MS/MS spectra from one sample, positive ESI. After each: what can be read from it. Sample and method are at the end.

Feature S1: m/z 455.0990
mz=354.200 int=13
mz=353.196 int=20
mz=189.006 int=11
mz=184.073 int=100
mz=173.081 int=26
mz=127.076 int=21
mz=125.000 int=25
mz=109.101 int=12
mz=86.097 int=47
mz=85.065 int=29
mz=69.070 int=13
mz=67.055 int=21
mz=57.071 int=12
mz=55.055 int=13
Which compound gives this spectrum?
Small ions: 109.101 C8H13+, 86.097 C5H12N+, 69.070 C5H9+, 67.055 C5H7+, 57.071 C4H9+, 55.055 C4H7+. RT = 8.4 min

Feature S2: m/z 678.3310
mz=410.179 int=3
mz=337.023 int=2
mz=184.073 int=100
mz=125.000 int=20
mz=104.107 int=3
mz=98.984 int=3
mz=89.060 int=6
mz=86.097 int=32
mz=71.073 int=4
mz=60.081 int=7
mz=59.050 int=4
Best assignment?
Small ions: 89.060 C4H9O2+, 86.097 C5H12N+, 60.081 C3H10N+. RT = 8.5 min

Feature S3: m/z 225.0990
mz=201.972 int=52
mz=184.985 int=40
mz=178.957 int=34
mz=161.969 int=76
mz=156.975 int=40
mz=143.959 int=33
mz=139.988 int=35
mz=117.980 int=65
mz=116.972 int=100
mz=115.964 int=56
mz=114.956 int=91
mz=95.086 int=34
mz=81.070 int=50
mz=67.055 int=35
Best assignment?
Likely inorganic or metal-containing ion. A better scan would help confirm this. RT = 8.0 min

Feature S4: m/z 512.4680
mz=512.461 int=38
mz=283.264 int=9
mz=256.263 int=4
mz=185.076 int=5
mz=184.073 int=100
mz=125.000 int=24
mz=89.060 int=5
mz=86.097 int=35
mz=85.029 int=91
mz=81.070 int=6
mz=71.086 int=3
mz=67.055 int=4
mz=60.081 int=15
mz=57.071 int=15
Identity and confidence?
Small ions: 86.097 C5H12N+, 85.029 C4H5O2+, 81.070 C6H9+, 60.081 C3H10N+, 57.071 C4H9+. RT = 8.5 min

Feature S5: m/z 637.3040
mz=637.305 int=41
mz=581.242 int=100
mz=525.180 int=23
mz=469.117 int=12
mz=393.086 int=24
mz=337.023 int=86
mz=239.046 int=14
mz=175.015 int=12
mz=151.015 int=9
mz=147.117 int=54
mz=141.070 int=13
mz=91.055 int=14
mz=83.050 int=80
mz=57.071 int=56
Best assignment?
Best ion formula, uncertain: C33H51O8P2+. RT = 8.5 min.
Fragment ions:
  m/z 637.305 C33H51O8P2+ (precursor)
  m/z 581.242 C29H43O8P2+ loss of C4H8
  m/z 525.180 C25H35O8P2+
  m/z 469.117 C21H27O8P2+
  m/z 393.086 C15H23O8P2+
  m/z 175.015 C6H8O4P+
  m/z 151.015 C4H8O4P+
  m/z 147.117 C11H15+
  m/z 141.070 C11H9+
  m/z 91.055 C7H7+
  m/z 83.050 C5H7O+
  m/z 57.071 C4H9+

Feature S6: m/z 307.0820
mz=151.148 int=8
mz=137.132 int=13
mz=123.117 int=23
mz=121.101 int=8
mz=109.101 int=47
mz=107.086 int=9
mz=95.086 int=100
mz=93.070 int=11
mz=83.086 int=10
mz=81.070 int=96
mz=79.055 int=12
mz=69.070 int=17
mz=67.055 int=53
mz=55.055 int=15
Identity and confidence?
Tentative formulas, best first: C15H15O7+ (86% of fragment height). Assuming C15H15O7+: fragments: 107.086 C8H11+, 95.086 C7H11+, 93.070 C7H9+, 81.070 C6H9+, 79.055 C6H7+, 69.070 C5H9+, 67.055 C5H7+, 55.055 C4H7+. RT = 8.2 min

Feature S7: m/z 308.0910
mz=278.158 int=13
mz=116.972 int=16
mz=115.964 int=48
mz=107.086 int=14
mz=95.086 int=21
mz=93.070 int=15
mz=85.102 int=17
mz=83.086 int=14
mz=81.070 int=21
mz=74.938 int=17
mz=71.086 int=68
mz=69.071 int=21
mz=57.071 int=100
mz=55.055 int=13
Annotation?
Small ions: 107.086 C8H11+, 95.086 C7H11+, 93.070 C7H9+, 85.102 C6H13+, 83.086 C6H11+, 81.070 C6H9+, 71.086 C5H11+, 69.071 C5H9+, 57.071 C4H9+, 55.055 C4H7+. RT = 8.1 min

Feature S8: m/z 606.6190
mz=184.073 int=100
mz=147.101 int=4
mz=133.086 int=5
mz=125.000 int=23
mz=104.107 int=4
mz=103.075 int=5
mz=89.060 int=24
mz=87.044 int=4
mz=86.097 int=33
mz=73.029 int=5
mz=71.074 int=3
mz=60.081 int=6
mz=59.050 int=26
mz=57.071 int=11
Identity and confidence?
Small ions: 89.060 C4H9O2+, 86.097 C5H12N+, 73.029 C3H5O2+, 60.081 C3H10N+, 59.050 C3H7O+, 57.071 C4H9+. RT = 8.3 min

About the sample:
Organism or sample type: Papio
MS platform: Q Exactive
Preparation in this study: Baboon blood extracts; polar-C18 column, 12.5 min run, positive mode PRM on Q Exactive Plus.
Material: blood
Method: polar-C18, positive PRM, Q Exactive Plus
Study: Massive UTEP BB Pos PRM 04192019
